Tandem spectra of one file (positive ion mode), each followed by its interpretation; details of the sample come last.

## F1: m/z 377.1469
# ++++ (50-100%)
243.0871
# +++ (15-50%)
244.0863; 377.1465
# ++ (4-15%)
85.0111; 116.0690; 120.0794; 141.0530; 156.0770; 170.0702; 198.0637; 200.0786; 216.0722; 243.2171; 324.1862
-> Tentative composition C20H22N2NaO4+. Observed at 167 s.
Peak formulas, by exact mass: m/z 120.0794 C6H11NNa+ | m/z 141.0530 C5H10NaO3+ | m/z 170.0702 C10H11NaO+• | m/z 243.0871 C12H14NNaO3+• | m/z 244.0863 C16H13NaO+• | m/z 377.1465 C20H22N2NaO4+ precursor

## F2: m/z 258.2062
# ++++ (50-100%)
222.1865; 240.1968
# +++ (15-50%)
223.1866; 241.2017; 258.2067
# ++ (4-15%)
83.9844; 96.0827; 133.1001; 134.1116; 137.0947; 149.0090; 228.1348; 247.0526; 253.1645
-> Ion C14H28NO3+, likely [M+H]+ of C14H27NO3; structure open. Observed at 175 s.
Peak formulas, by exact mass: m/z 240.1968 C14H26NO2+ (H2O lost) | m/z 258.2067 C14H28NO3+ precursor

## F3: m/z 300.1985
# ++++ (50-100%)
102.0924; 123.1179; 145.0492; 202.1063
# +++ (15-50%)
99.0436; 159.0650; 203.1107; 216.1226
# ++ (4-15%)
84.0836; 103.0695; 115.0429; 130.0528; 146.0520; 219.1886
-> Reads as magnesium adduct ion (MgC12H31NO4Na+). Observed at 178 s.

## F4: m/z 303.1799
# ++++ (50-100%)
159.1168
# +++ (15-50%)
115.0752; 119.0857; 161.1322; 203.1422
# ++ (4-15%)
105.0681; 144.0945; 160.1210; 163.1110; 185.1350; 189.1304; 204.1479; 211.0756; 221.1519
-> Tentative composition C15H27O6+. This scan alone may not settle the call. Observed at 193 s.
Peak formulas, by exact mass: m/z 115.0752 C6H11O2+ (C9H16O4 lost) | m/z 119.0857 C9H11+ (C6H16O6 lost) | m/z 159.1168 C12H15+ (C3H12O6 lost) | m/z 161.1322 C12H17+ (C3H10O6 lost) | m/z 163.1110 C11H15O+ (C4H12O5 lost)

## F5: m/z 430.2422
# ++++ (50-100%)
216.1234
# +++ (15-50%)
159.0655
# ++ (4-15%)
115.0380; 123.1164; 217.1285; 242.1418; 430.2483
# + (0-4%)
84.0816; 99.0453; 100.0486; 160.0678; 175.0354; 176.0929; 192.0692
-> [M+H]+ of C21H35NO8; best candidate, uncertain: COC(=O)CCC(=O)OCCN1C(C)(C)CC(OC(=O)CCC(=O)OC)CC1(C)C. Likely class: Carboxylic acids and derivatives. This scan alone may not settle the call. Observed at 200 s.
Chance of each structure for C21H35NO8 [M+H]+: 62% COC(=O)CCC(=O)OCCN1C(C)(C)CC(OC(=O)CCC(=O)OC)CC1(C)C | 38% not listed
Peak formulas, by exact mass: m/z 123.1164 C9H15+ | m/z 159.0655 C7H11O4+ | m/z 216.1234 C10H18NO4+ | m/z 430.2483 C21H36NO8+ precursor

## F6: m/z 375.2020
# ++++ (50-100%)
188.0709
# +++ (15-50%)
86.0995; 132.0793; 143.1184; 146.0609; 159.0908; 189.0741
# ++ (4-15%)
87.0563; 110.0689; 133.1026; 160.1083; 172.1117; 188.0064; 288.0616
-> Tentative composition C19H27N4O4+. Observed at 202 s.
Chance of each structure for C19H26N4O4 [M+H]+: 20% CC(C)CC(NC(=O)CN)C(=O)NC(Cc1c[nH]c2ccccc12)C(=O)O | 8% CC(NC(=O)C(N)C(C)C)C(=O)NC(Cc1c[nH]c2ccccc12)C(=O)O | 4% CCC(C)C(N)C(=O)NCC(=O)NC(Cc1c[nH]c2ccccc12)C(=O)O | 3% CC(C)CC(N)C(=O)NCC(=O)NC(Cc1c[nH]c2ccccc12)C(=O)O | 65% not listed
Peak formulas, by exact mass: m/z 87.0563 C3H7N2O+ | m/z 143.1184 C7H15N2O+ | m/z 146.0609 C9H8NO+ | m/z 159.0908 C10H11N2+ | m/z 160.1083 C6H14N3O2+ | m/z 172.1117 C12H14N+ | m/z 188.0709 C11H10NO2+ (C8H17N3O2 lost)

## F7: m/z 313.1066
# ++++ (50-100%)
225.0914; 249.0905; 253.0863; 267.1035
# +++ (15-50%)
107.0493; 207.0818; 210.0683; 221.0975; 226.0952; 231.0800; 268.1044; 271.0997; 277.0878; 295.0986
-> Tentative composition C18H17O5+. This scan alone may not settle the call. Observed at 220 s.

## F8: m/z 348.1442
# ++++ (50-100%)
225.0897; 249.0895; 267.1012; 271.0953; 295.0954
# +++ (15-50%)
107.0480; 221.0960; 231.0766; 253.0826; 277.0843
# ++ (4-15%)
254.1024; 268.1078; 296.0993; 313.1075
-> Composition C18H22NO6+; not identified further. This scan alone may not settle the call. Observed at 220 s.

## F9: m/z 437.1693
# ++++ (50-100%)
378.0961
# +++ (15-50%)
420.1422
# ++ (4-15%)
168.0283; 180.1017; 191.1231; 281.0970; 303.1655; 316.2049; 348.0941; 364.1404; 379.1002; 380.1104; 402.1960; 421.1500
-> Losses from the precursor: NH3 to 420.1422, C3H9N to 378.0961. Formula candidates: C16H29N4O8S+, score 0.30. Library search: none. Observed at 225 s.

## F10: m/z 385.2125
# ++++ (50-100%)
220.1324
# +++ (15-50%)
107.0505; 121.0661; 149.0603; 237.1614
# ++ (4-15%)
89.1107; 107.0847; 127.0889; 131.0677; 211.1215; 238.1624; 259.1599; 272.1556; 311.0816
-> Tentative composition C22H29N2O4+. Observed at 229 s.
Peak formulas, by exact mass: m/z 107.0847 C8H11+ | m/z 149.0603 C9H9O2+ | m/z 220.1324 C13H18NO2+ (C9H11NO2 lost)

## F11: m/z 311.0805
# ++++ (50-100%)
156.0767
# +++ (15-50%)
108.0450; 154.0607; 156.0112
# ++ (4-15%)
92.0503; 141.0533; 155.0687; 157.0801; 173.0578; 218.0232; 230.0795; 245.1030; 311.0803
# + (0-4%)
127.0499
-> [M+H]+ of C12H14N4O4S, probably Sulfadimethoxine, COc1cc(NS(=O)(=O)c2ccc(N)cc2)nc(OC)n1. Observed at 230 s.
Chance of each structure for C12H14N4O4S [M+H]+: 79% Sulfadimethoxine, COc1cc(NS(=O)(=O)c2ccc(N)cc2)nc(OC)n1 | 9% sulphamoprine, COc1cc(OC)nc(NS(=O)(=O)c2ccc(N)cc2)n1 | 5% Sulfadoxine, COc1ncnc(NS(=O)(=O)c2ccc(N)cc2)c1OC | 7% not listed
Peak formulas, by exact mass: m/z 92.0503 C6H6N+ (*c1ccc(N)cc1) | m/z 108.0450 C6H6NO+ | m/z 154.0607 C6H8N3O2+ (*Nc1cc(OC)nc(OC)n1) | m/z 156.0112 C6H6NO2S+ (*S(=O)(=O)c1ccc(N)cc1) | m/z 156.0767 C6H10N3O2+ (*Nc1cc(OC)nc(OC)n1) | m/z 173.0578 C9H7N3O+• | m/z 218.0232 C6H8N3O4S+ (*S(=O)(=O)Nc1cc(OC)nc(OC)n1) | m/z 245.1030 C12H13N4O2+ (H2O2S lost) | m/z 311.0803 C12H15N4O4S+ precursor

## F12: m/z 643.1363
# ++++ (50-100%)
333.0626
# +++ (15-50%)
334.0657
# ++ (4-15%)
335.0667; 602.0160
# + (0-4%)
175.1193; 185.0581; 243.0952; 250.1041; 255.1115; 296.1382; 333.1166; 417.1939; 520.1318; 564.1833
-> Tentative composition C24H28N8NaO8S2+. Observed at 231 s.

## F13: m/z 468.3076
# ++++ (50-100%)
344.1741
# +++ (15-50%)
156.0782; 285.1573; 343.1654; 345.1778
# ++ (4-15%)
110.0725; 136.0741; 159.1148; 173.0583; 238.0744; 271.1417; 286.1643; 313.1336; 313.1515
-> Tentative composition C24H42N3O6+. This scan alone may not settle the call. Observed at 233 s.

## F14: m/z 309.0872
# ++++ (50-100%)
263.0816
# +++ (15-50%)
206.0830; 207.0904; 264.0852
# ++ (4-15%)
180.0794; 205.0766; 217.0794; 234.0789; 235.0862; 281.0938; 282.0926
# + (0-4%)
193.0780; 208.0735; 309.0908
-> Ion C17H13N2O4+, likely [M+H]+ of C17H12N2O4; structure open. This scan alone may not settle the call. Observed at 244 s.
Chance of each structure for C17H12N2O4 [M+H]+: 38% Flazin, O=C(O)c1cc2c([nH]c3ccccc32)c(-c2ccc(CO)o2)n1 | 7% Chaetominedione, O=c1[nH]c(O)c2cc3ccccc3nc2c1-c1ccc(CO)o1 | 55% not listed
Peak formulas, by exact mass: m/z 205.0766 C14H9N2+ (C3H4O4 lost) | m/z 206.0830 C14H10N2+• | m/z 235.0862 C15H11N2O+ (C2H2O3 lost) | m/z 263.0816 C16H11N2O2+ (CH2O2 lost) | m/z 309.0908 C17H13N2O4+ precursor

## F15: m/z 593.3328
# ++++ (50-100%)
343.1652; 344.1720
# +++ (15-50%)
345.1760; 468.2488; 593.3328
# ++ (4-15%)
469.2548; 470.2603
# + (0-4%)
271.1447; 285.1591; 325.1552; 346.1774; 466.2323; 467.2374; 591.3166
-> Ion C33H45N4O6+, likely [M+H]+ of C33H44N4O6; structure open. Likely class: Tetrapyrroles and derivatives. Observed at 247 s.
Chance of each structure for C33H44N4O6 [M+H]+: 12% CCC1=C(C)C(=O)NC1CC1=NC(=Cc2[nH]c(CC3NC(=O)C(CC)C3C)c(C)c2CCC(=O)O)C(CCC(=O)O)=C1C (in silico) | 4% CCC=C(C)C(Cc1[nH]c(C=C2N=C(CC3NC(=O)C(C)=C3CC)C(C)=C2CCC(=O)O)c(CCC(=O)O)c1C)NC=O | 84% not listed
Peak formulas, by exact mass: m/z 343.1652 C19H23N2O4+ | m/z 344.1720 C19H24N2O4+• | m/z 468.2488 C26H34N3O5+ (C7H11NO lost) | m/z 593.3328 C33H45N4O6+ precursor

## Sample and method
Organism or sample type: Mus musculus
MS platform: impact
Method: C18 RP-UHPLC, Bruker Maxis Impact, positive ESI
Health: healthy
Material: caecum tissue
Extract: methanol-water (1:1)
Data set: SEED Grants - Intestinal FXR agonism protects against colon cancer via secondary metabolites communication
Tags: SEED Grants, Mouse, GNPS, Metabolomics
Repository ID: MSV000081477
